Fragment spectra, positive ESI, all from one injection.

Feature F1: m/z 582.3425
large	146.0599 [C9H8NO+] 174.0546 [C10H8NO2+] 192.0651 [C10H10NO3+] 355.2614 [C24H35O2+]
medium	147.0631 175.0579 193.0684 245.1516 [C16H21O2+] 356.2650
Best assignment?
Ion C34H48NO7+, likely [M+H]+ of C34H47NO7; structure open. Class: Steroids and steroid derivatives. A better scan would help confirm this. (p = 0.91). Retention 372 s.
Chance of each structure for C34H47NO7 [M+H]+: CC(CCC(=O)O)C1CCC2C3C(O)CC4CC(OC(=O)CC5C(=O)Nc6ccccc65)CCC4(C)C3CC(O)C12C (in silico) 0.15 | not listed 0.85

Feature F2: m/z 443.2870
large	443.2858 [C24H40N2NaO4+ (precursor)]
medium	105.0678 147.1157 [C11H15+] 153.0977 153.1304 199.1461 353.1975 411.2204 429.2324 441.2778
What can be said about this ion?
Ion formula probably C24H40N2NaO4+. A better scan would help confirm this. (p = 0.76). Retention 342 s.

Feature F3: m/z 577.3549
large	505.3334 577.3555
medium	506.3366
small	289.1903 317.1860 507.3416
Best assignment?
Ion formula probably C40H46N2Na+. This ion alone may not settle the call. Retention 319 s.

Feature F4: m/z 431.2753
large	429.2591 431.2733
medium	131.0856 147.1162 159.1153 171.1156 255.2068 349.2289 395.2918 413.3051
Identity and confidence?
The ion is C24H40NaO5+. A better scan would help confirm this. Retention 297 s.

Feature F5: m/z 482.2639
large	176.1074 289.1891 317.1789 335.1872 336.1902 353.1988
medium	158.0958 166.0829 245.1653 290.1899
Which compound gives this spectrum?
Small ions: 158.0958 C11H12N+. Retention 304 s.

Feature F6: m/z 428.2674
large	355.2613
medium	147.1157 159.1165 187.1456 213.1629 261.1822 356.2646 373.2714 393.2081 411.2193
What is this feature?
Small ions: 159.1165 C12H15+. Retention 316 s.

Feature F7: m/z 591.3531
large	188.1444 [C13H18N+] 222.1265 [C16H16N+] 335.2102 [C22H27N2O+] 363.2049
medium	116.0690 130.0654 [C9H8N+] 223.1311 299.1407 336.2115 364.2108
Best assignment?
Ion formula probably C34H47N4O5+. (p = 0.63). Retention 377 s.

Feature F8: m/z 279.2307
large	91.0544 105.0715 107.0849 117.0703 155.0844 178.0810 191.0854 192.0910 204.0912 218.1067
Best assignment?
The ion is C18H31O2+. A better scan would help confirm this. Much of the strong signal is not assigned to this ion. Retention 307 s.

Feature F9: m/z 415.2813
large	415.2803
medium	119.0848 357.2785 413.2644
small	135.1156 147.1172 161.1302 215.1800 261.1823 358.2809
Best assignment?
The ion is C24H40NaO4+. Retention 363 s.

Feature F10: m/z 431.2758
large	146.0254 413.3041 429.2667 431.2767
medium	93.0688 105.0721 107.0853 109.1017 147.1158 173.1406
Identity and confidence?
The ion is C24H40NaO5+. A better scan would help confirm this. Much of the strong signal is not assigned to this ion. Retention 285 s.

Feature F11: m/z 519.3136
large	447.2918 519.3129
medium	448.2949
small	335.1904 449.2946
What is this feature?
Ion C24H48NaO10+, likely [M+Na]+ of C24H48O10; structure open. Class: Carboxylic acids and derivatives. A better scan would help confirm this. (p = 0.79). Retention 305 s.
Chance of each structure for C24H48O10 [M+Na]+: CC(O)COC(C)COC(C)COC(C)COC(C)COC(C)COC(C)COCCC(=O)O 0.16 | CC(O)COC(C)COC(C)COC(C)COC(C)COC(C)COC(C)COC(C)C(=O)O (in silico) 0.03 | not listed 0.81

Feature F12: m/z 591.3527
large	188.1427 [C13H18N+] 222.1271 [C16H16N+] 335.2104 [C22H27N2O+] 363.2046
medium	116.0710 [C5H10NO2+] 189.1459 223.1306 229.1524 [C11H21N2O3+] 336.2137 364.2064
Best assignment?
Ion formula probably C34H47N4O5+. (p = 0.63). Retention 380 s.

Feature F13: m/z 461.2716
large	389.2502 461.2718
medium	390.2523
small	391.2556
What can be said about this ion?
Ion C21H42NaO9+, likely [M+Na]+ of C21H42O9; structure open. (p = 0.78). Retention 277 s.
Chance of each structure for C21H42O9 [M+Na]+: CC(O)COC(C)COC(C)COC(C)COC(C)COC(C)COCCC(=O)O 0.24 | CC(O)COC(C)COC(C)COC(C)COC(C)COC(C)COC(C)C(=O)O (in silico) 0.11 | not listed 0.65

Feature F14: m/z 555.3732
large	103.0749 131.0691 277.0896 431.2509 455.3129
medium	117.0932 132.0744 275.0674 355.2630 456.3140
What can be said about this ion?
No annotation. Retention 321 s.

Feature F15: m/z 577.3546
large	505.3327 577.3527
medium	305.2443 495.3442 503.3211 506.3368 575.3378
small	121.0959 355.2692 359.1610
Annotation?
Ion formula probably C40H46N2Na+. This ion alone may not settle the call. Retention 329 s.

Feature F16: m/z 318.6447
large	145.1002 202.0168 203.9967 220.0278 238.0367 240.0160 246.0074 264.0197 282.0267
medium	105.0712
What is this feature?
Unassigned. Retention 352 s.

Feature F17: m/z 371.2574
large	119.0850 [C9H11+] 145.1013 [C11H13+] 147.1156 [C11H15+] 159.1146 183.1179 [C14H15+] 199.1490 [C15H19+] 213.1632 [C16H21+] 215.1812 325.2505 [C23H33O+] 355.2653
What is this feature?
Tentatively 3,12-Diketocholanic acid, CC(CCC(=O)O)C1CCC2C3CCC4CC(=O)CCC4(C)C3CC(=O)C12C (C24H36O4, [M+H-H2O]+). Class: Steroids and steroid derivatives. (p = 0.66). Retention 348 s.
Chance of each structure for C24H36O4 [M+H-H2O]+: 3,12-Diketocholanic acid, CC(CCC(=O)O)C1CCC2C3CCC4CC(=O)CCC4(C)C3CC(=O)C12C 0.66 | not listed 0.34

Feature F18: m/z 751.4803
large	751.4794 [C36H72NaO14+ (precursor)]
medium	679.4611
small	137.0607 [C8H9O2+] 258.0540 357.1498 358.2795 359.1684 391.2330 [C19H35O8+] 680.4683 681.4601
Best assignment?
Ion formula probably C36H72NaO14+. This ion alone may not settle the call. (p = 0.73). Retention 375 s.

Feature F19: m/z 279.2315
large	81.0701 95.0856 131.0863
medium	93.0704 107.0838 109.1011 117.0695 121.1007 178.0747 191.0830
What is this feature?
The ion is C18H31O2+. Retention 397 s.

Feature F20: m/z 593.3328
large	343.1645 [C19H23N2O4+] 344.1711 593.3325 [C33H45N4O6+ (precursor)]
medium	299.1354 [C12H19N4O5+] 345.1746 466.2327 [C26H32N3O5+] 468.2462 [C26H34N3O5+] 469.2530 470.2632 [C26H36N3O5+] 591.3167
What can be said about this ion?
Ion C33H45N4O6+, likely [M+H]+ of C33H44N4O6; structure open. Class: Tetrapyrroles and derivatives. (p = 0.87). Retention 286 s.
Chance of each structure for C33H44N4O6 [M+H]+: CCC1=C(C)C(=O)NC1CC1=NC(=Cc2[nH]c(CC3NC(=O)C(CC)C3C)c(C)c2CCC(=O)O)C(CCC(=O)O)=C1C (in silico) 0.12 | CCC=C(C)C(Cc1[nH]c(C=C2N=C(CC3NC(=O)C(C)=C3CC)C(C)=C2CCC(=O)O)c(CCC(=O)O)c1C)NC=O 0.04 | not listed 0.84

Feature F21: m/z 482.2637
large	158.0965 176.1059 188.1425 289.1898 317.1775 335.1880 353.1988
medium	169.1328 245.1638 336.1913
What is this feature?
Small ions: 158.0965 C11H12N+. Retention 310 s.

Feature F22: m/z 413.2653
large	413.2643 [C24H38NaO4+ (precursor)]
medium	133.1000 [C10H13+] 147.1164 [C11H15+] 159.1167 [C12H15+] 161.1294 185.1309 211.1466 215.1777 357.2756 411.2522
What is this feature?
Ion C24H38NaO4+, likely [M+Na]+ of C24H38O4; structure open. Class: Steroids and steroid derivatives. (p = 0.85). Retention 333 s.
Chance of each structure for C24H38O4 [M+Na]+: Apocholic acid, CC(CCC(=O)O)C1CCC2=C3CCC4CC(O)CCC4(C)C3CC(O)C21C 0.47 | not listed 0.53

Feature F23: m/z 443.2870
large	443.2875 [C24H40N2NaO4+ (precursor)]
small	145.1010 [C11H13+] 149.0950 [C10H13O+] 153.0995 [C6H14N2NaO+] 173.0949 [C12H13O+] 235.1016 253.1342 425.2767 [C24H38N2NaO3+] 429.2295 441.2777
What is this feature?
Ion formula probably C24H40N2NaO4+. A better scan would help confirm this. (p = 0.74). Retention 336 s.

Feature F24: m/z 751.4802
large	751.4797 [C36H72NaO14+ (precursor)]
medium	679.4609
small	120.0837 129.0513 [C4H10NaO3+] 137.0598 [C8H9O2+] 437.1913 450.2603 621.4078 680.4611 681.4667
What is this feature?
Ion formula probably C36H72NaO14+. This ion alone may not settle the call. (p = 0.77). Retention 373 s.

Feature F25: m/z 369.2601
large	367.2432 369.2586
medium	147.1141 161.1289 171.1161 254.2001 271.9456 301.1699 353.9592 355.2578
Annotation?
The ion is C19H38NaO5+. This ion alone may not settle the call. Retention 324 s.

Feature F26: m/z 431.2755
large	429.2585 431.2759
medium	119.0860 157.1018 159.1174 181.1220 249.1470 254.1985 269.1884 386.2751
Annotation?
The ion is C24H40NaO5+. A better scan would help confirm this. Retention 296 s.

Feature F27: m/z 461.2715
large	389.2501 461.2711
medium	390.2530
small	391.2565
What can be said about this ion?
Ion C21H42NaO9+, likely [M+Na]+ of C21H42O9; structure open. (p = 0.78). Retention 278 s.
Chance of each structure for C21H42O9 [M+Na]+: CC(O)COC(C)COC(C)COC(C)COC(C)COC(C)COCCC(=O)O 0.24 | CC(O)COC(C)COC(C)COC(C)COC(C)COC(C)COC(C)C(=O)O (in silico) 0.11 | not listed 0.65

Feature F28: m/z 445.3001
large	445.3024 [C21H41N4O6+ (precursor)]
medium	105.0699 [C8H9+] 149.0989 151.0762 [C9H11O2+] 174.1278 [C12H16N+] 191.1033 [C7H15N2O4+] 235.0926 [C8H15N2O6+] 413.2288 431.2487 443.2788
Annotation?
Ion formula probably C21H41N4O6+. This spectrum alone may not be enough to confirm it. (p = 0.65). Retention 361 s.

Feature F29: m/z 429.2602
large	429.2598 [C24H38NaO5+ (precursor)]
medium	133.0992 143.0845 [C11H11+] 145.1030 147.1170 [C11H15+] 159.1151 173.1313 [C13H17+] 353.2471 389.2678 390.2711
What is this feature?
Ion formula probably C24H38NaO5+. (p = 0.80). Retention 312 s.

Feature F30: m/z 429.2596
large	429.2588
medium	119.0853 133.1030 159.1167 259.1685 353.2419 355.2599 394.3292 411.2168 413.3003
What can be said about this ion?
Mass differences fit C2H2O3 to 355.2599. Small ions: 159.1167 C12H15+, 119.0853 C9H11+. Retention 314 s.

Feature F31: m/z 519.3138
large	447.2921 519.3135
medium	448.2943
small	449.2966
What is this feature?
Ion C24H48NaO10+, likely [M+Na]+ of C24H48O10; structure open. Class: Carboxylic acids and derivatives. (p = 0.85). Retention 300 s.
Chance of each structure for C24H48O10 [M+Na]+: CC(O)COC(C)COC(C)COC(C)COC(C)COC(C)COC(C)COCCC(=O)O 0.22 | CC(O)COC(C)COC(C)COC(C)COC(C)COC(C)COC(C)COC(C)C(=O)O (in silico) 0.04 | CCCCCCCOCCOCCOCCOCCOCCOCCOCCOCCC(=O)O 0.03 | CC(CO)OCC(C)OCC(C)OCC(C)OCC(C)OCC(C)OCC(C)OCCC(=O)O (in silico) 0.03 | not listed 0.68

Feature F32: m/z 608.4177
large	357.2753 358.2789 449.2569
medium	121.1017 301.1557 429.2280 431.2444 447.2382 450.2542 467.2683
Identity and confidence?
Small ions: 121.1017 C9H13+. Retention 368 s.

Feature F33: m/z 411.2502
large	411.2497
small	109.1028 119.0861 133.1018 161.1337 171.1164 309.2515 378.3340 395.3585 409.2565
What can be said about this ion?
The ion is C24H36NaO4+. A better scan would help confirm this. Retention 348 s.

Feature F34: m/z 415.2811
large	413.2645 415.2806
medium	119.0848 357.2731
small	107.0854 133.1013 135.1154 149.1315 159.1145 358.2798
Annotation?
The ion is C24H40NaO4+. Retention 366 s.

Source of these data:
Organism: Mus musculus
MS platform: maXis
Study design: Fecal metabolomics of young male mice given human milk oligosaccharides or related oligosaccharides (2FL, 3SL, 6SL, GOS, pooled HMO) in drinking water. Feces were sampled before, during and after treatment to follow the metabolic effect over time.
Time: day after treatment: d12
Treatment: 3SL in drinking water
Material: feces
Treatment stage: Post-treatment
Method: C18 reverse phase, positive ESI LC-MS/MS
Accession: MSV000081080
